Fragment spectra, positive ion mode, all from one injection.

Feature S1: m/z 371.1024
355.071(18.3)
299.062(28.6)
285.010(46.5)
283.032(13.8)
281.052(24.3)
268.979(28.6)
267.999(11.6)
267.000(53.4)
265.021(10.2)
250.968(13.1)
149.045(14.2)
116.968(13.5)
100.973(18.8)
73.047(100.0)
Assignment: Unknown. Observed at 953 s.

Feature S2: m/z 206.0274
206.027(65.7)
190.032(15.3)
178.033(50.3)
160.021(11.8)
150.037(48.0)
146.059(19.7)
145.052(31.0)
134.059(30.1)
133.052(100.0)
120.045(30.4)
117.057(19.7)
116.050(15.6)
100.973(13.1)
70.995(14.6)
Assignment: Ion C10H8NO2S+, likely [M+H]+ of C10H7NO2S; structure open. Observed at 688 s.
Possible structures for C10H7NO2S [M+H]+ (probability): 17% O=Cc1csc(-c2ccccc2O)n1; 6% 4-(3-hydroxy-2-pyridinyl)thiophene-2-carbaldehyde, O=Cc1cc(-c2ncccc2O)cs1; 5% 5-(3-hydroxy-2-pyridinyl)thiophene-2-carbaldehyde, O=Cc1ccc(-c2ncccc2O)s1; 3% 4-(5-hydroxy-2-pyridinyl)thiophene-2-carbaldehyde, O=Cc1cc(-c2ccc(O)cn2)cs1; 69% not listed
Fragment ions: 70.995: C3H3S+; 116.050: C8H6N+ (C2H2O2S lost); 120.045: C7H6NO+ (C3H2OS lost); 146.059: C9H8NO+ (COS lost); 150.037: C8H8NS+ (C2O2 lost); 160.021: C9H6NS+ (CH2O2 lost); 178.033: C9H8NOS+ (CO lost); 206.027: C10H8NO2S+ precursor

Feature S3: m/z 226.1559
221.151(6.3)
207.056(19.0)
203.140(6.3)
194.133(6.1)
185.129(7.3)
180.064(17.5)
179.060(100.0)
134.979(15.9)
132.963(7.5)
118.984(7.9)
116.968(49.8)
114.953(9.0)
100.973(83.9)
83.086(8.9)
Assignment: Low-mass fragments fit 83.086 C6H11+. Observed at 829 s.

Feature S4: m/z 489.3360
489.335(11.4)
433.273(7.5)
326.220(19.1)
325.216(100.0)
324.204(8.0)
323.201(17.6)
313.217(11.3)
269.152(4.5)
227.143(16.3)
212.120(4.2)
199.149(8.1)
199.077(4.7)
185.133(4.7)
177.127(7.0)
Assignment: Candidate ion formulas, none certain: C26H50O6P+ (score 0.11, explains 100%). Observed at 1130 s.

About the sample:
MS platform: impact
Sample: run type: blank
Title: Burkholderia trimethoprim LB
MassIVE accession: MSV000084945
